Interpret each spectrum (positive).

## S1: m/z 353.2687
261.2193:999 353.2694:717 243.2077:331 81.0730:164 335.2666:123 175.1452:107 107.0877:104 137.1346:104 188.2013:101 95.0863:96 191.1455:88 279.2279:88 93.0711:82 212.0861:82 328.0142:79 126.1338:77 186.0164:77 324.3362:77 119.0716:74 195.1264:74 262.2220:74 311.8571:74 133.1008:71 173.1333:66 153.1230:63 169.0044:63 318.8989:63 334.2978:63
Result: Composition C21H37O4+; not identified further. tR 6.9 min.

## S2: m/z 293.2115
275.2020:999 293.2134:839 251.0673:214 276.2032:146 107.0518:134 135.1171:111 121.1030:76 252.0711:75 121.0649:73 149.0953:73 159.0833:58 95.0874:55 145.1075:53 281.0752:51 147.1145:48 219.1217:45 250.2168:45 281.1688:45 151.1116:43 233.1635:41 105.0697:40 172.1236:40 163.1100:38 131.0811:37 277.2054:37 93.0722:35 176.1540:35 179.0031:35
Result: Mass differences fit H2O to 275.2020. Fragments with one fitting formula: 135.1171 C10H15+, 121.0649 C8H9O+. No confident formula. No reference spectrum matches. tR 6.5 min.

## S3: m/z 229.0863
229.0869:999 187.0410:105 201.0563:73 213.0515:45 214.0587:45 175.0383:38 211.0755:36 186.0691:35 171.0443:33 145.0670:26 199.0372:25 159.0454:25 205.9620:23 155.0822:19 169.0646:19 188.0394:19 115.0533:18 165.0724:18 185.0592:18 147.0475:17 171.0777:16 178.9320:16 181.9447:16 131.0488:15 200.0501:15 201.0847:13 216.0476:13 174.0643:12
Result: Composition C14H13O3+; not identified further. tR 6.6 min.

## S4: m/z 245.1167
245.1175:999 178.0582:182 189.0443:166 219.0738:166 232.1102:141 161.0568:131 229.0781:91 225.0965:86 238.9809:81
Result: Composition C15H17O3+; not identified further. A better scan would help confirm this. tR 6.5 min.

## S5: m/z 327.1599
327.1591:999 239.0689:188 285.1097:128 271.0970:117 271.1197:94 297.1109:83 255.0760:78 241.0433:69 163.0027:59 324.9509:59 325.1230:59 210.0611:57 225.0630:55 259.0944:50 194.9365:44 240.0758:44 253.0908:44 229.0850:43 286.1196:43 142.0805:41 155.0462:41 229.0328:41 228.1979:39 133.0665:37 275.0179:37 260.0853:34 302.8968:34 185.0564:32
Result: Tentative composition C20H23O4+. tR 6.6 min.

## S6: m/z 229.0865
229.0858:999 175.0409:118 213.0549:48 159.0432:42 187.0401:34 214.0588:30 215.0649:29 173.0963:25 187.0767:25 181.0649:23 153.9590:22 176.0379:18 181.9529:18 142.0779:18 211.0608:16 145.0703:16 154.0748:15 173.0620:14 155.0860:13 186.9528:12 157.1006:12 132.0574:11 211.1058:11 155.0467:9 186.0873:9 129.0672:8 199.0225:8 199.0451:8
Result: Tentative composition C14H13O3+. tR 6.5 min.

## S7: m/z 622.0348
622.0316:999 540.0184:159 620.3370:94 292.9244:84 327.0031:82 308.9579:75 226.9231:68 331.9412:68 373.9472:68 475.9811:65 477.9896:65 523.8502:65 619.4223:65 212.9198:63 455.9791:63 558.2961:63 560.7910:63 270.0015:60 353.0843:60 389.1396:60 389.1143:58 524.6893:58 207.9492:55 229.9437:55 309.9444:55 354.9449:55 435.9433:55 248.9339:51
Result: Reads as inorganic or metal-containing ion. Estimated probability 0.65. tR 7.0 min.

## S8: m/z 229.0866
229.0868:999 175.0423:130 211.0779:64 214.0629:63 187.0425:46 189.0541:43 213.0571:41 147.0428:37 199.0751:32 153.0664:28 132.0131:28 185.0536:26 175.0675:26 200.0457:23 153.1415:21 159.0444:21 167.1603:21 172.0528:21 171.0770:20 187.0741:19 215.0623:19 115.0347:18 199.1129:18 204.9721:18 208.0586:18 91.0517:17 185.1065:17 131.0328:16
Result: Composition C14H13O3+; not identified further. tR 6.9 min.

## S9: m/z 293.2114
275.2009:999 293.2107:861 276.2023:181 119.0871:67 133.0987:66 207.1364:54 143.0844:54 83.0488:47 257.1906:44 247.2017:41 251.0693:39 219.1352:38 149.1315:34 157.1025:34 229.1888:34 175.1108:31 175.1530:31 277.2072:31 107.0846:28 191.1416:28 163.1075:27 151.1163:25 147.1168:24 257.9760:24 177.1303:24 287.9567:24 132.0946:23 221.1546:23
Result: C18H29O3+; most likely C18H28O3 as [M+H]+. No structure assigned. Estimated probability 0.83. tR 6.5 min.
Peak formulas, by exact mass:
  m/z 83.0488 C5H7O+
  m/z 257.1906 C18H25O+ loss of 2 H2O
  m/z 275.2009 C18H27O2+ loss of H2O
  m/z 293.2107 C18H29O3+ precursor

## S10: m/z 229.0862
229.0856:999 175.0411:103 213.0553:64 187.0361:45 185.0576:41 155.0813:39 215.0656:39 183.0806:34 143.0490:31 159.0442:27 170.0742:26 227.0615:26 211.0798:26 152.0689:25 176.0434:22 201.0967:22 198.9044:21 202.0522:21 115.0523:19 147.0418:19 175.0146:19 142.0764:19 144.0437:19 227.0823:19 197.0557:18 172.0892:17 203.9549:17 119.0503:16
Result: Composition C14H13O3+; not identified further. tR 6.7 min.

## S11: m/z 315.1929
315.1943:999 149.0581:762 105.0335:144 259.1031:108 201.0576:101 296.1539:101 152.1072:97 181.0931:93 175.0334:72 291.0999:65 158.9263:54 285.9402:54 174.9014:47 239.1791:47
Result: Tentative composition C18H28NaO3+. This ion alone may not settle the call. Estimated probability 0.80. tR 6.5 min.
Peak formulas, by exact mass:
  m/z 105.0335 C7H5O+
  m/z 149.0581 C7H10NaO2+ loss of C11H18O
  m/z 239.1791 C18H23+ loss of H5NaO3
  m/z 315.1943 C18H28NaO3+ precursor

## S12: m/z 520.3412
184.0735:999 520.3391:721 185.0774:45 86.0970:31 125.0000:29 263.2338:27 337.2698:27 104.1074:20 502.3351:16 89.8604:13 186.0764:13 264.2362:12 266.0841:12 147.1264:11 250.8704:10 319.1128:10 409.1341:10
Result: Likely the lipid LPC 18:2 (C26H50NO7P, [M+H]+). Estimated probability 0.84. tR 6.9 min.
Peak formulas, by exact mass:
  m/z 184.0735 C5H15NO4P+
  m/z 520.3391 C26H51NO7P+ precursor

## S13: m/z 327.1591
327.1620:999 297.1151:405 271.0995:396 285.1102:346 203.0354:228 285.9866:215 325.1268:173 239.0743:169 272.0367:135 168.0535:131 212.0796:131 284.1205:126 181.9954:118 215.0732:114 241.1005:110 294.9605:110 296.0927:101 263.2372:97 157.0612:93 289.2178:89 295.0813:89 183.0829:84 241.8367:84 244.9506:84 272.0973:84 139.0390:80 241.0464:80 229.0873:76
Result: Fragments with one fitting formula: 139.0390 C7H7O3+. No confident formula. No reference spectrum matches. tR 6.6 min.

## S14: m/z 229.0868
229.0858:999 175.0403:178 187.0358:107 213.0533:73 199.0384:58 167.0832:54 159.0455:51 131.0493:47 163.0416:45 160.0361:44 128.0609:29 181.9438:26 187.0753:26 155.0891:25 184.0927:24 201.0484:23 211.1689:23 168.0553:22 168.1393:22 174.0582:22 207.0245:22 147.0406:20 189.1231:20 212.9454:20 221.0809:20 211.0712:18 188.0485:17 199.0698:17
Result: Tentative composition C14H13O3+. tR 6.9 min.

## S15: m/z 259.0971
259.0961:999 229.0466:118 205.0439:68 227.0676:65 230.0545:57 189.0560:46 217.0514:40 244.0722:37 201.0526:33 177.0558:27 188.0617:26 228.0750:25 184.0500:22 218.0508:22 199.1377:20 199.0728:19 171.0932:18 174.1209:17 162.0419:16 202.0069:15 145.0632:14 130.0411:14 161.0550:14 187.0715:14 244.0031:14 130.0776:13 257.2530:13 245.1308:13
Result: Composition C15H15O4+; not identified further. A better scan would help confirm this. tR 6.6 min.

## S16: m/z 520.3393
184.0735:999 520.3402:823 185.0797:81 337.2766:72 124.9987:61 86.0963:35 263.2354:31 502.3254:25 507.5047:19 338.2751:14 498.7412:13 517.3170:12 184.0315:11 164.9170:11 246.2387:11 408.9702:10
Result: Likely the lipid LPC 18:2 (C26H50NO7P, [M+H]+). Estimated probability 0.84. tR 6.8 min.
Peak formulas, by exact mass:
  m/z 184.0735 C5H15NO4P+
  m/z 520.3402 C26H51NO7P+ precursor

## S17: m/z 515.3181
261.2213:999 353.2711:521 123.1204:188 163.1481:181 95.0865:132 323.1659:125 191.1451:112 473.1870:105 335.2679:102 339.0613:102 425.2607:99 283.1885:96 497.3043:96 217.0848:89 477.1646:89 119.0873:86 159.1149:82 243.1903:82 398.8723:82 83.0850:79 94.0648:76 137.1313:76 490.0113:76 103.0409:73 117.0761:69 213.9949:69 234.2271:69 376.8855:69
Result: Fragments with one fitting formula: 163.1481 C12H19+, 94.0648 C6H8N+. No confident formula. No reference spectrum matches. tR 6.9 min.

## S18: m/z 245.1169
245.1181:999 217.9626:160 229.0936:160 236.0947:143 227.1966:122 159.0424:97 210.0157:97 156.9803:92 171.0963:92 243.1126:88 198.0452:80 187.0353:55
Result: Composition C15H17O3+; not identified further. A better scan would help confirm this. tR 6.5 min.

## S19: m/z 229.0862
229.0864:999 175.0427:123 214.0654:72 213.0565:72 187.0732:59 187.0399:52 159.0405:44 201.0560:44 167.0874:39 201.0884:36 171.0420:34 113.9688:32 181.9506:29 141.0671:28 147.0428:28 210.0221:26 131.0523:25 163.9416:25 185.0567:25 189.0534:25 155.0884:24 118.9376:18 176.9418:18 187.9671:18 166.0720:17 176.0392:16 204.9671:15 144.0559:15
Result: Composition C14H13O3+; not identified further. A better scan would help confirm this. tR 6.6 min.

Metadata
Species: Citrus sinensis
MS platform: maXis 4G
Preparation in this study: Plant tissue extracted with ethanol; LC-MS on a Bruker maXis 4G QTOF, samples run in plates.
This injection: health: Unclassified; strain: Valencia; genotype: rootstock: Swingle; hlb disease rating: 2; material: Budwood
Data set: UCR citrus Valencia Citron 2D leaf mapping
